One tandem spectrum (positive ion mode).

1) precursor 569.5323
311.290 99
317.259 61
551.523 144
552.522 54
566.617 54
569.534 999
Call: Likely inorganic or metal-containing ion. This scan alone may not settle the call. It comes off at 8.4 min.

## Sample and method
Species: Acinonyx jubatus
Acquired on: maXis
Sample: method: C18 UHPLC, maXis Q-TOF, positive mode; material: feces; extract: 50% methanol; treatment: diet transition phase 2
Project: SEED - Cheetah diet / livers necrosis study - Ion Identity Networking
Tags: cheetah, liver, diet, food, fecal
